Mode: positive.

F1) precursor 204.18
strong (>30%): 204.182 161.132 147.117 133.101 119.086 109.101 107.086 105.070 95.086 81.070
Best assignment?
Unassigned. RT 3.5 min.

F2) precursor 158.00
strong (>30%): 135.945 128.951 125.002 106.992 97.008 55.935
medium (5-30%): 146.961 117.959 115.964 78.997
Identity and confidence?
Reads as inorganic or metal-containing ion. Confidence 0.80. RT 3.5 min.

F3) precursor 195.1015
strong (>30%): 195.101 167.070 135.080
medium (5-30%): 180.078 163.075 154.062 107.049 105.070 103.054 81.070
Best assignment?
By mass alone: 107.049 C7H7O+, 105.070 C8H9+, 103.054 C8H7+, 81.070 C6H9+. RT 3.5 min.

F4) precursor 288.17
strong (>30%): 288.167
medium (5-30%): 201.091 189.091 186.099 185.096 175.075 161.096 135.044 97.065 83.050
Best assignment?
By mass alone: 97.065 C6H9O+, 83.050 C5H7O+. RT 3.6 min.

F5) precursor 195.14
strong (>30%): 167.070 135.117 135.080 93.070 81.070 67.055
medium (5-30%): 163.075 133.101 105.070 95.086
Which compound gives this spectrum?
By mass alone: 105.070 C8H9+, 95.086 C7H11+, 93.070 C7H9+, 81.070 C6H9+, 67.055 C5H7+. RT 3.6 min.

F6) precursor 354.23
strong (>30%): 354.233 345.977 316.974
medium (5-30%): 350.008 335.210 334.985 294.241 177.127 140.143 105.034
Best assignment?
By mass alone: 140.143 C9H18N+. RT 3.6 min.

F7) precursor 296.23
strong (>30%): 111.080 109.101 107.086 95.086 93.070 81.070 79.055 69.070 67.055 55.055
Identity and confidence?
Tentatively the lipid FA 18:3;O (C18H30O3, [M+H]+). The selected precursor is its M+1 isotope peak. Confidence 0.51. RT 3.6 min.

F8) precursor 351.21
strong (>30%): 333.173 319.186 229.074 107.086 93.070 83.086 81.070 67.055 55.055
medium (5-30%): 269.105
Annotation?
By mass alone: 107.086 C8H11+, 93.070 C7H9+, 83.086 C6H11+, 81.070 C6H9+, 67.055 C5H7+, 55.055 C4H7+. RT 3.6 min.

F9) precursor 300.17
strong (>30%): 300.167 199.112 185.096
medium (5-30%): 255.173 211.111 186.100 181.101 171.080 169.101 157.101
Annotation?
By mass alone: 169.101 C13H13+, 157.101 C12H13+. RT 3.6 min.

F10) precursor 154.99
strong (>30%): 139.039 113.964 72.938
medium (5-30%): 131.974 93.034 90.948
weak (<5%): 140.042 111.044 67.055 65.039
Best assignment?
Reads as inorganic or metal-containing ion. Confidence 0.80. RT 3.6 min.

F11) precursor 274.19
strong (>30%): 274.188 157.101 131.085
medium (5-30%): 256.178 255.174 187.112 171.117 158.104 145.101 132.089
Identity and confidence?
By mass alone: 171.117 C13H15+, 157.101 C12H13+, 145.101 C11H13+, 131.085 C10H11+. RT 3.6 min.

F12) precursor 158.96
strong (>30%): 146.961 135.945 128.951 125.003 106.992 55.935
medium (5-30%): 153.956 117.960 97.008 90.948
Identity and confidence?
Reads as inorganic or metal-containing ion. Confidence 0.80. RT 3.7 min.

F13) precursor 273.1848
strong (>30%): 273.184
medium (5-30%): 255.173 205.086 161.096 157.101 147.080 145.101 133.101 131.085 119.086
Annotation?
By mass alone: 157.101 C12H13+, 145.101 C11H13+, 133.101 C10H13+, 131.085 C10H11+, 119.086 C9H11+. RT 3.7 min.

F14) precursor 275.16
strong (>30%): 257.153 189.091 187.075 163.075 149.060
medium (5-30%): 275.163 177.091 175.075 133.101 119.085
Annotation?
By mass alone: 133.101 C10H13+, 119.085 C9H11+. RT 3.7 min.

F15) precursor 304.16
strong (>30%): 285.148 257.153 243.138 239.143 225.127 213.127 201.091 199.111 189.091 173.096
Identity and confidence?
No confident match or formula. RT 3.7 min.

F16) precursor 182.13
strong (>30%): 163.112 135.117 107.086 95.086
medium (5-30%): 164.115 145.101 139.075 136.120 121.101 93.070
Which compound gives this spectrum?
By mass alone: 135.117 C10H15+, 107.086 C8H11+, 95.086 C7H11+, 93.070 C7H9+. RT 3.7 min.

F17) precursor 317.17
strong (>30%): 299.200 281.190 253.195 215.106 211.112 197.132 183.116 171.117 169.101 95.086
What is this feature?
Reads as calcium adduct ion (CaC14H31NO2S+). Confidence 0.57. RT 3.7 min.

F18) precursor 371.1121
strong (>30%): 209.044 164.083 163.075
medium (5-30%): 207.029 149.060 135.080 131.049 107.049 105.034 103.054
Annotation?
By mass alone: 107.049 C7H7O+, 103.054 C8H7+. RT 3.7 min.

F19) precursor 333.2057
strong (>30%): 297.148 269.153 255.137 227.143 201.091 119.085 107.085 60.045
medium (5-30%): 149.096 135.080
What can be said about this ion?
By mass alone: 119.085 C9H11+, 107.085 C8H11+, 60.045 C2H6NO+. RT 3.8 min.

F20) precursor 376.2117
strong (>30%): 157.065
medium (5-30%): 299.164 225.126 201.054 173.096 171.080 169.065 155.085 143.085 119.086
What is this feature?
By mass alone: 155.085 C12H11+, 143.085 C11H11+, 119.086 C9H11+. RT 3.8 min.

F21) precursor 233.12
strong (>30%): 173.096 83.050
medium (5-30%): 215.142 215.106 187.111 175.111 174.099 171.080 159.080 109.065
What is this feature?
By mass alone: 83.050 C5H7O+. RT 3.8 min.

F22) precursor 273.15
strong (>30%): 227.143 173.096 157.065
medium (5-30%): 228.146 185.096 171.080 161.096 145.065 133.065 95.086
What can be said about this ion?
By mass alone: 95.086 C7H11+. RT 3.8 min.

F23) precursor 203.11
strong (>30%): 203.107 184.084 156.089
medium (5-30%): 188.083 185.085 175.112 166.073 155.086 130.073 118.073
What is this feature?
Unassigned. RT 3.9 min.

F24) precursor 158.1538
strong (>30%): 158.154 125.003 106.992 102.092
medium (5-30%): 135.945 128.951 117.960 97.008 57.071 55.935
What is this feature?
By mass alone: 102.092 C5H12NO+, 57.071 C4H9+. RT 3.9 min.

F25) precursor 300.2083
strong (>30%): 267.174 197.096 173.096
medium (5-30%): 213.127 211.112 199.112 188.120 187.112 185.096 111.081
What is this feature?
Reads as calcium adduct ion (CaC14H32N2O2+). Confidence 0.53. RT 3.9 min.

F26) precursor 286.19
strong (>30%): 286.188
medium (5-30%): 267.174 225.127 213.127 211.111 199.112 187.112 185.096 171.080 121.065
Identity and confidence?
Not annotated. RT 3.9 min.

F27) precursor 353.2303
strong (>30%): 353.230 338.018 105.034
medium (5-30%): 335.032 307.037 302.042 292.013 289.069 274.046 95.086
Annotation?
By mass alone: 95.086 C7H11+. RT 3.9 min.

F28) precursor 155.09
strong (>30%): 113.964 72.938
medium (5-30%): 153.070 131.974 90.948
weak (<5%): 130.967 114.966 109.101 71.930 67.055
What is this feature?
Reads as inorganic or metal-containing ion. Confidence 0.80. RT 3.9 min.

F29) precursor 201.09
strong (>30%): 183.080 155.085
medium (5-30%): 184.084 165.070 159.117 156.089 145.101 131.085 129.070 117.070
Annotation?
By mass alone: 155.085 C12H11+, 145.101 C11H13+, 131.085 C10H11+, 129.070 C10H9+, 117.070 C9H9+. RT 3.9 min.

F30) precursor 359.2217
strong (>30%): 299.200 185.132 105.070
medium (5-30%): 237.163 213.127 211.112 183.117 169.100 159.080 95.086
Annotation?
By mass alone: 105.070 C8H9+, 95.086 C7H11+. RT 4.0 min.

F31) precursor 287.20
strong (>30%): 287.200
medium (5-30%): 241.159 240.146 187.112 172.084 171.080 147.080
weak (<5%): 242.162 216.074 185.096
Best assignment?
Unassigned. RT 4.0 min.

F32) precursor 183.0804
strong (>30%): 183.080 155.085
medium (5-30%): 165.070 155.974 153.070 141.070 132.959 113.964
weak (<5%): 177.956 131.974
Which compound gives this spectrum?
Reads as calcium adduct ion (CaC7H15N2O+). Confidence 0.60. RT 4.0 min.

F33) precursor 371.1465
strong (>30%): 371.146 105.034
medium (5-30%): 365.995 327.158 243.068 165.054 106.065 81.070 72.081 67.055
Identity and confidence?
By mass alone: 106.065 C7H8N+, 81.070 C6H9+, 72.081 C4H10N+, 67.055 C5H7+. RT 4.0 min.

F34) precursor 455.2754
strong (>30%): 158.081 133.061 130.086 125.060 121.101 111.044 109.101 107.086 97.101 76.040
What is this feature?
By mass alone: 130.086 C6H12NO2+, 125.060 C7H9O2+, 111.044 C6H7O2+, 109.101 C8H13+, 107.086 C8H11+, 97.101 C7H13+, 76.040 C2H6NO2+. RT 4.1 min.

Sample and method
Source: Euphorbiaceae
Instrument: Q-Exactive Plus
Preparation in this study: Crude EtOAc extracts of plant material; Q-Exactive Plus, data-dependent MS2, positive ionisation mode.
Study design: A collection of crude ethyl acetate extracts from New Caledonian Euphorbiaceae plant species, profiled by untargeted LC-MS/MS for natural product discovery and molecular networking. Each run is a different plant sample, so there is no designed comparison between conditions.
This injection: method: Q-Exactive Plus, ddMS2, positive mode; extract: ethyl acetate; material: plant crude extract; setting: New Caledonia
Project: New Caledonian Euphorbiaceae part1
